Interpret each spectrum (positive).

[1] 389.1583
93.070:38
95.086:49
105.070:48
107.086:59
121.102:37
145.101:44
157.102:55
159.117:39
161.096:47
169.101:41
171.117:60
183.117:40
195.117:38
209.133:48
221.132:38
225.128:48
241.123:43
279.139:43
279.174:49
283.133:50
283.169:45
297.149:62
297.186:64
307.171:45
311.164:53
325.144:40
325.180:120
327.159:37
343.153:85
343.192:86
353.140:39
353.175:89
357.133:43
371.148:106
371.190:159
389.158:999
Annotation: Ion formula probably C19H26NaO7+. Elutes at 407 s.
Assigned peaks: 389.158: precursor; 371.148: C19H24NaO6+ (loss of H2O); 343.153: C18H24NaO5+ (loss of CH2O2); 297.149: C19H21O3+ (loss of H5NaO4); 283.133: C18H19O3+ (loss of CH7NaO4); 241.123: C16H17O2+ (loss of C3H9NaO5); 225.128: C16H17O+ (loss of C3H9NaO6); 221.132: C17H17+ (loss of C2H9NaO7); 209.133: C16H17+ (loss of C3H9NaO7); 195.117: C15H15+ (loss of C4H11NaO7); 183.117: C14H15+; 171.117: C13H15+; 169.101: C13H13+; 161.096: C11H13O+; 159.117: C12H15+; 157.102: C12H13+; 145.101: C11H13+; 121.102: C9H13+; 107.086: C8H11+; 105.070: C8H9+; 95.086: C7H11+; 93.070: C7H9+

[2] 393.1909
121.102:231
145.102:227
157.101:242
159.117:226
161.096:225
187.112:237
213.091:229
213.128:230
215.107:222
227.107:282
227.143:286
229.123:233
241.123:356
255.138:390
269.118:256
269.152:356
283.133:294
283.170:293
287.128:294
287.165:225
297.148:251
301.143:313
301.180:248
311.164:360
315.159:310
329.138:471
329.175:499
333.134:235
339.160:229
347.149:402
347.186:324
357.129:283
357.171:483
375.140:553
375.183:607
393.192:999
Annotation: Ion C21H29O7+, likely [M+H]+ of C21H28O7; structure open. Class: Prenol lipids. Elutes at 390 s.
Assigned peaks: 393.192: precursor; 357.171: C21H25O5+ (loss of 2 H2O); 347.186: C20H27O5+ (loss of CH2O2); 347.149: C19H23O6+ (loss of C2H6O); 339.160: C21H23O4+ (loss of 3 H2O); 333.134: C18H21O6+ (loss of C3H8O); 329.175: C20H25O4+ (loss of CH2O2 + H2O); 329.138: C19H21O5+ (loss of C2H8O2); 315.159: C19H23O4+ (loss of C2H6O3); 311.164: C20H23O3+ (loss of CH6O4); 301.180: C19H25O3+ (loss of C2H4O4); 301.143: C18H21O4+ (loss of C3H8O3); 297.148: C19H21O3+ (loss of C2H8O4); 287.165: C18H23O3+ (loss of C3H6O4); 287.128: C17H19O4+ (loss of C4H10O3); 283.170: C19H23O2+ (loss of C2H6O5); 283.133: C18H19O3+ (loss of C3H10O4); 255.138: C17H19O2+ (loss of C4H10O5); 241.123: C16H17O2+ (loss of C5H12O5); 229.123: C15H17O2+ (loss of C6H12O5); 227.143: C16H19O+ (loss of C5H10O6); 227.107: C15H15O2+ (loss of C6H14O5); 215.107: C14H15O2+ (loss of C7H14O5); 213.128: C15H17O+ (loss of C6H12O6); 213.091: C14H13O2+ (loss of C7H16O5); 187.112: C13H15O+; 161.096: C11H13O+; 159.117: C12H15+; 157.101: C12H13+; 145.102: C11H13+; 121.102: C9H13+

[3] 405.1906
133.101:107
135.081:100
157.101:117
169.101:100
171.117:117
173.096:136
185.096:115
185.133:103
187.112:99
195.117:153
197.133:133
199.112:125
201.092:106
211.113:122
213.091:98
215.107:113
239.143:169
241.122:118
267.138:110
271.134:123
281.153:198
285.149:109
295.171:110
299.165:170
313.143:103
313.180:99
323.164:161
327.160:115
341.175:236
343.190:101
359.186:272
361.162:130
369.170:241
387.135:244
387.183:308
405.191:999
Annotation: Ion C22H29O7+, likely [M+H]+ of C22H28O7; structure open. Elutes at 401 s.
Assigned peaks: 405.191: precursor; 369.170: C22H25O5+ (loss of 2 H2O); 359.186: C21H27O5+ (loss of CH2O2); 343.190: C21H27O4+ (loss of CH2O3); 341.175: C21H25O4+ (loss of CH2O2 + H2O); 327.160: C20H23O4+ (loss of C2H6O3); 323.164: C21H23O3+ (loss of CH6O4); 313.180: C20H25O3+ (loss of C2H4O4); 313.143: C19H21O4+ (loss of C3H8O3); 299.165: C19H23O3+ (loss of C3H6O4); 285.149: C18H21O3+ (loss of C4H8O4); 281.153: C19H21O2+ (loss of C3H8O5); 271.134: C17H19O3+ (loss of C5H10O4); 267.138: C18H19O2+ (loss of C4H10O5); 241.122: C16H17O2+ (loss of C6H12O5); 239.143: C17H19O+ (loss of C5H10O6); 215.107: C14H15O2+ (loss of C8H14O5); 213.091: C14H13O2+ (loss of C8H16O5); 211.113: C15H15O+ (loss of C7H14O6); 199.112: C14H15O+; 197.133: C15H17+; 195.117: C15H15+; 187.112: C13H15O+; 185.133: C14H17+; 185.096: C13H13O+; 173.096: C12H13O+; 171.117: C13H15+; 169.101: C13H13+; 157.101: C12H13+; 135.081: C9H11O+; 133.101: C10H13+

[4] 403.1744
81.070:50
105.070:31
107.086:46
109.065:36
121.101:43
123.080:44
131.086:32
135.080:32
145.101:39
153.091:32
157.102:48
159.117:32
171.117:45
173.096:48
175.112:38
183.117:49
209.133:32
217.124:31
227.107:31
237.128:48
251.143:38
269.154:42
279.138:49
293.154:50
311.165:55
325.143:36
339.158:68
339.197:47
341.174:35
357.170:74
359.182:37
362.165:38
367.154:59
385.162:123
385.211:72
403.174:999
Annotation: Ion formula probably C22H27O7+. A better scan would help confirm this. Elutes at 402 s.
Assigned peaks: 403.174: precursor; 367.154: C22H23O5+ (loss of 2 H2O); 357.170: C21H25O5+ (loss of CH2O2); 341.174: C21H25O4+ (loss of CH2O3); 339.158: C21H23O4+ (loss of CH2O2 + H2O); 325.143: C20H21O4+ (loss of C2H6O3); 311.165: C20H23O3+ (loss of C2H4O4); 293.154: C20H21O2+ (loss of C2H6O5); 279.138: C19H19O2+ (loss of C3H8O5); 269.154: C18H21O2+ (loss of C4H6O5); 251.143: C18H19O+ (loss of C4H8O6); 237.128: C17H17O+ (loss of C5H10O6); 227.107: C15H15O2+ (loss of C7H12O5); 209.133: C16H17+ (loss of C6H10O7); 183.117: C14H15+; 175.112: C12H15O+; 173.096: C12H13O+; 171.117: C13H15+; 159.117: C12H15+; 157.102: C12H13+; 153.091: C9H13O2+; 145.101: C11H13+; 135.080: C9H11O+; 131.086: C10H11+; 123.080: C8H11O+; 121.101: C9H13+; 109.065: C7H9O+; 107.086: C8H11+; 105.070: C8H9+; 81.070: C6H9+

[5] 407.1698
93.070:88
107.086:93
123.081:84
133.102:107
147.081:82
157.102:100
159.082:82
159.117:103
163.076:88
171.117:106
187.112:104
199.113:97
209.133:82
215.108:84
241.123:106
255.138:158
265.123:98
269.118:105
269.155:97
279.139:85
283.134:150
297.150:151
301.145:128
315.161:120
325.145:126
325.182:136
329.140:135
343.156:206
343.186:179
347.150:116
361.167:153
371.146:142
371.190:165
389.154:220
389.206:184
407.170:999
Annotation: Ion C21H27O8+, likely [M+H]+ of C21H26O8; structure open. Elutes at 391 s.

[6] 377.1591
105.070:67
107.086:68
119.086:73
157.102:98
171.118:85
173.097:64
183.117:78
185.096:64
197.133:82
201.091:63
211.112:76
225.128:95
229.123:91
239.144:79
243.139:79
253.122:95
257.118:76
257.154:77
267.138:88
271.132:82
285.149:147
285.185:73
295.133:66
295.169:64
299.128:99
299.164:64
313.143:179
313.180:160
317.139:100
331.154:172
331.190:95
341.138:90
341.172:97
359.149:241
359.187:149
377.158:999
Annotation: [M+H]+ of C20H24O7; a weak lead is Ailanthone, C=C1C(O)C2(O)OCC34C(CC5C(C)=CC(=O)C(O)C5(C)C23)OC(=O)CC14 or something close to it. Elutes at 395 s.
Assigned peaks: 377.158: precursor; 359.149: C20H23O6+ (loss of H2O); 341.138: C20H21O5+ (loss of 2 H2O); 331.154: C19H23O5+ (loss of CH2O2); 317.139: C18H21O5+ (loss of C2H4O2); 313.143: C19H21O4+ (loss of CH2O2 + H2O); 299.164: C19H23O3+ (loss of CH2O4); 299.128: C18H19O4+ (loss of C2H6O3); 295.133: C19H19O3+ (loss of CH6O4); 285.149: C18H21O3+ (loss of C2H4O4); 267.138: C18H19O2+ (loss of C2H6O5); 257.154: C17H21O2+ (loss of C3H4O5); 257.118: C16H17O3+ (loss of C4H8O4); 253.122: C17H17O2+ (loss of C3H8O5); 243.139: C16H19O2+ (loss of C4H6O5); 239.144: C17H19O+ (loss of C3H6O6); 229.123: C15H17O2+ (loss of C5H8O5); 225.128: C16H17O+ (loss of C4H8O6); 211.112: C15H15O+ (loss of C5H10O6); 201.091: C13H13O2+ (loss of C7H12O5); 197.133: C15H17+ (loss of C5H8O7); 185.096: C13H13O+ (loss of C7H12O6); 183.117: C14H15+ (loss of C6H10O7); 173.097: C12H13O+; 171.118: C13H15+; 157.102: C12H13+; 119.086: C9H11+; 107.086: C8H11+; 105.070: C8H9+

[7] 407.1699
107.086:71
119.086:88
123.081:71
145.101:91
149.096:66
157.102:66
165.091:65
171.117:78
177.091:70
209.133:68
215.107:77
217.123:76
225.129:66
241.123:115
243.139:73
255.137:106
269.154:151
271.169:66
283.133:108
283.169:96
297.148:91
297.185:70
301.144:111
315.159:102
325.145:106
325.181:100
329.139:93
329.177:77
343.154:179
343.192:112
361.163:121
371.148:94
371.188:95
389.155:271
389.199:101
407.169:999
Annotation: Ion C21H27O8+, likely [M+H]+ of C21H26O8; structure open. Elutes at 397 s.
Assigned peaks: 407.169: precursor; 371.148: C21H23O6+ (loss of 2 H2O); 343.154: C20H23O5+ (loss of CH2O2 + H2O); 329.139: C19H21O5+ (loss of C2H6O3); 315.159: C19H23O4+ (loss of C2H4O4); 301.144: C18H21O4+ (loss of C3H6O4); 297.148: C19H21O3+ (loss of C2H6O5); 283.169: C19H23O2+ (loss of C2H4O6); 283.133: C18H19O3+ (loss of C3H8O5); 271.169: C18H23O2+ (loss of C3H4O6); 269.154: C18H21O2+ (loss of C3H6O6); 255.137: C17H19O2+ (loss of C4H8O6); 241.123: C16H17O2+ (loss of C5H10O6); 217.123: C14H17O2+ (loss of C7H10O6); 215.107: C14H15O2+ (loss of C7H12O6); 209.133: C16H17+ (loss of C5H10O8); 177.091: C11H13O2+; 171.117: C13H15+; 165.091: C10H13O2+; 157.102: C12H13+; 149.096: C10H13O+; 145.101: C11H13+; 123.081: C8H11O+; 119.086: C9H11+; 107.086: C8H11+

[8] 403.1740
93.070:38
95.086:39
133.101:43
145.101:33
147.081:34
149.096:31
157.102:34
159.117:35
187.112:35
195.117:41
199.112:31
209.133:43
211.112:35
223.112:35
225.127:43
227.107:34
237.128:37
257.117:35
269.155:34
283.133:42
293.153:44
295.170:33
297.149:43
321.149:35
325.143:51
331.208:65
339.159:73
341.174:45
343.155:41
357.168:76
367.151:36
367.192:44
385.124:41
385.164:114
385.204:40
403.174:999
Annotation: The ion is C22H27O7+. A better scan would help confirm this. Elutes at 395 s.
Assigned peaks: 403.174: precursor; 385.164: C22H25O6+ (loss of H2O); 343.155: C20H23O5+ (loss of C2H4O2); 341.174: C21H25O4+ (loss of CH2O3); 339.159: C21H23O4+ (loss of CH2O2 + H2O); 325.143: C20H21O4+ (loss of C2H6O3); 321.149: C21H21O3+ (loss of CH6O4); 297.149: C19H21O3+ (loss of C3H6O4); 295.170: C20H23O2+ (loss of C2H4O5); 293.153: C20H21O2+ (loss of C2H6O5); 283.133: C18H19O3+ (loss of C4H8O4); 257.117: C16H17O3+ (loss of C6H10O4); 237.128: C17H17O+ (loss of C5H10O6); 227.107: C15H15O2+ (loss of C7H12O5); 225.127: C16H17O+ (loss of C6H10O6); 223.112: C16H15O+ (loss of C6H12O6); 211.112: C15H15O+ (loss of C7H12O6); 209.133: C16H17+ (loss of C6H10O7); 199.112: C14H15O+; 195.117: C15H15+; 187.112: C13H15O+; 159.117: C12H15+; 157.102: C12H13+; 149.096: C10H13O+; 147.081: C10H11O+; 145.101: C11H13+; 133.101: C10H13+; 95.086: C7H11+; 93.070: C7H9+

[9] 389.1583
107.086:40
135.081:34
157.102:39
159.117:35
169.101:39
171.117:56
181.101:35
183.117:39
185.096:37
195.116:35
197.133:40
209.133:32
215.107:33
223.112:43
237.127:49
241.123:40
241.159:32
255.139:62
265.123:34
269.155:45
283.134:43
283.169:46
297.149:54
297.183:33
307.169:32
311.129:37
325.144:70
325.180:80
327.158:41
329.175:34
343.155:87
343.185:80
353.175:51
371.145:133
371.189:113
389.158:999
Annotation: Ion formula probably C21H25O7+. A better scan would help confirm this. Elutes at 396 s.
Assigned peaks: 389.158: precursor; 343.155: C20H23O5+ (loss of CH2O2); 325.144: C20H21O4+ (loss of CH2O2 + H2O); 311.129: C19H19O4+ (loss of C2H6O3); 297.149: C19H21O3+ (loss of C2H4O4); 283.169: C19H23O2+ (loss of C2H2O5); 283.134: C18H19O3+ (loss of C3H6O4); 269.155: C18H21O2+ (loss of C3H4O5); 265.123: C18H17O2+ (loss of C3H8O5); 255.139: C17H19O2+ (loss of C4H6O5); 241.159: C17H21O+ (loss of C4H4O6); 241.123: C16H17O2+ (loss of C5H8O5); 237.127: C17H17O+ (loss of C4H8O6); 223.112: C16H15O+ (loss of C5H10O6); 215.107: C14H15O2+ (loss of C7H10O5); 209.133: C16H17+ (loss of C5H8O7); 197.133: C15H17+ (loss of C6H8O7); 195.116: C15H15+ (loss of C6H10O7); 185.096: C13H13O+; 183.117: C14H15+; 181.101: C14H13+; 171.117: C13H15+; 169.101: C13H13+; 159.117: C12H15+; 157.102: C12H13+; 135.081: C9H11O+; 107.086: C8H11+

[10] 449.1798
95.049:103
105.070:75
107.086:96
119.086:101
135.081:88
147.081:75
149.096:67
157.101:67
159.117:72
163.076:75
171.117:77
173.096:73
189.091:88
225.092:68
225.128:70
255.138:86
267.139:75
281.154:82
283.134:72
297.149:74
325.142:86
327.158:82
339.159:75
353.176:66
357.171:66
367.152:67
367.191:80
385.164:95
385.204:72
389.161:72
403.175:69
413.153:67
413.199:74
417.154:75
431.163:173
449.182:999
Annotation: Ion formula probably C23H29O9+. A better scan would help confirm this. Elutes at 389 s.
Assigned peaks: 449.182: precursor; 417.154: C22H25O8+ (loss of CH4O); 403.175: C22H27O7+ (loss of CH2O2); 389.161: C21H25O7+ (loss of C2H4O2); 385.164: C22H25O6+ (loss of CH2O2 + H2O); 357.171: C21H25O5+ (loss of C2H4O4); 353.176: C22H25O4+ (loss of CH4O5); 339.159: C21H23O4+ (loss of C2H6O5); 327.158: C20H23O4+ (loss of C3H6O5); 297.149: C19H21O3+ (loss of C4H8O6); 281.154: C19H21O2+ (loss of C4H8O7); 267.139: C18H19O2+ (loss of C5H10O7); 255.138: C17H19O2+ (loss of C6H10O7); 225.128: C16H17O+; 225.092: C15H13O2+; 189.091: C12H13O2+; 173.096: C12H13O+; 171.117: C13H15+; 163.076: C10H11O2+; 159.117: C12H15+; 157.101: C12H13+; 149.096: C10H13O+; 147.081: C10H11O+; 135.081: C9H11O+; 119.086: C9H11+; 107.086: C8H11+; 105.070: C8H9+; 95.049: C6H7O+

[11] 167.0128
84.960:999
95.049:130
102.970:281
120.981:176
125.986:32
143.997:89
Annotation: Likely inorganic or metal-containing ion. Elutes at 404 s.

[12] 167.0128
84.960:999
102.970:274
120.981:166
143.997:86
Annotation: Likely inorganic or metal-containing ion. Elutes at 393 s.

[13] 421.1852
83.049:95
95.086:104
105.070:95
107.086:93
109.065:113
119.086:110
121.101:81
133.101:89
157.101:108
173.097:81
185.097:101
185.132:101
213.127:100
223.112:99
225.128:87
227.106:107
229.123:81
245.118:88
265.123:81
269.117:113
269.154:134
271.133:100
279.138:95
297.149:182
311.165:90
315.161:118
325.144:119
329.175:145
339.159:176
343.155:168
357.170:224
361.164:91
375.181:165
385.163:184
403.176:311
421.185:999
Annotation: Ion C22H29O8+, likely [M+H]+ of C22H28O8; structure open. Elutes at 399 s.
Assigned peaks: 421.185: precursor; 403.176: C22H27O7+ (loss of H2O); 375.181: C21H27O6+ (loss of CH2O2); 361.164: C20H25O6+ (loss of C2H4O2); 357.170: C21H25O5+ (loss of CH2O2 + H2O); 343.155: C20H23O5+ (loss of C2H6O3); 339.159: C21H23O4+ (loss of CH6O4); 329.175: C20H25O4+ (loss of C2H4O4); 325.144: C20H21O4+ (loss of C2H8O4); 311.165: C20H23O3+ (loss of C2H6O5); 297.149: C19H21O3+ (loss of C3H8O5); 279.138: C19H19O2+ (loss of C3H10O6); 271.133: C17H19O3+ (loss of C5H10O5); 269.154: C18H21O2+ (loss of C4H8O6); 269.117: C17H17O3+ (loss of C5H12O5); 245.118: C15H17O3+ (loss of C7H12O5); 229.123: C15H17O2+ (loss of C7H12O6); 227.106: C15H15O2+ (loss of C7H14O6); 225.128: C16H17O+ (loss of C6H12O7); 223.112: C16H15O+ (loss of C6H14O7); 213.127: C15H17O+; 185.132: C14H17+; 185.097: C13H13O+; 173.097: C12H13O+; 157.101: C12H13+; 133.101: C10H13+; 121.101: C9H13+; 119.086: C9H11+; 109.065: C7H9O+; 107.086: C8H11+; 105.070: C8H9+; 95.086: C7H11+; 83.049: C5H7O+

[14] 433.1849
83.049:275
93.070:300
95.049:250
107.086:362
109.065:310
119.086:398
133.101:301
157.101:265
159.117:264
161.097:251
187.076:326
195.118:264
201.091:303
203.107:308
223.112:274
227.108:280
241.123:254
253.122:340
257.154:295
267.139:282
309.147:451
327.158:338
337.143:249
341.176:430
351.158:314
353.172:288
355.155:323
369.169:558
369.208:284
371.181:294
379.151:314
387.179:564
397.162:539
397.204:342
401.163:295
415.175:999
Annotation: Formula candidates: C22H26N4NaO4+, score 0.20. Neutral losses: H2O to 415.175, CH2O2 to 387.179, CH2O2 + H2O to 369.169, C6H12O6 to 253.122. Low-mass fragments fit 159.117 C12H15+, 157.101 C12H13+, 133.101 C10H13+, 119.086 C9H11+, 109.065 C7H9O+, 107.086 C8H11+, 95.049 C6H7O+, 93.070 C7H9+, 83.049 C5H7O+. Elutes at 403 s.

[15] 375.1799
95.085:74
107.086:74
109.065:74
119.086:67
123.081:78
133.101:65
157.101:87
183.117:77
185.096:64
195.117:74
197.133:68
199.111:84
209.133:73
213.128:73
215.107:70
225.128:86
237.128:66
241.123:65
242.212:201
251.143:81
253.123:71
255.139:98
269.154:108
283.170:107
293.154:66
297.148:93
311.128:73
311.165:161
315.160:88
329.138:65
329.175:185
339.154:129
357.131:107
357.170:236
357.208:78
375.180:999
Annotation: Ion formula probably C21H27O6+. Elutes at 406 s.
Assigned peaks: 375.180: precursor; 357.170: C21H25O5+ (loss of H2O); 329.175: C20H25O4+ (loss of CH2O2); 329.138: C19H21O5+ (loss of C2H6O); 315.160: C19H23O4+ (loss of C2H4O2); 311.165: C20H23O3+ (loss of CH2O2 + H2O); 311.128: C19H19O4+ (loss of C2H8O2); 297.148: C19H21O3+ (loss of C2H6O3); 293.154: C20H21O2+ (loss of CH6O4); 283.170: C19H23O2+ (loss of C2H4O4); 269.154: C18H21O2+ (loss of C3H6O4); 255.139: C17H19O2+ (loss of C4H8O4); 253.123: C17H17O2+ (loss of C4H10O4); 251.143: C18H19O+ (loss of C3H8O5); 241.123: C16H17O2+ (loss of C5H10O4); 237.128: C17H17O+ (loss of C4H10O5); 225.128: C16H17O+ (loss of C5H10O5); 215.107: C14H15O2+ (loss of C7H12O4); 213.128: C15H17O+ (loss of C6H10O5); 209.133: C16H17+ (loss of C5H10O6); 199.111: C14H15O+ (loss of C7H12O5); 197.133: C15H17+ (loss of C6H10O6); 195.117: C15H15+ (loss of C6H12O6); 185.096: C13H13O+ (loss of C8H14O5); 183.117: C14H15+ (loss of C7H12O6); 157.101: C12H13+; 133.101: C10H13+; 123.081: C8H11O+; 119.086: C9H11+; 109.065: C7H9O+; 107.086: C8H11+; 95.085: C7H11+

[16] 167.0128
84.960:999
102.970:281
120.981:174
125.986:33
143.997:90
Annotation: Likely inorganic or metal-containing ion. Elutes at 398 s.

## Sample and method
Source given for the study: environmental samples
Mass spectrometer: Q Exactive
Run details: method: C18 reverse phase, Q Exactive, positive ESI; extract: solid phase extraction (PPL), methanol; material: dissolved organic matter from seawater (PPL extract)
Project: Lab ETNP 2017 and 2018
Keywords: DOM, marine metabolomes
MassIVE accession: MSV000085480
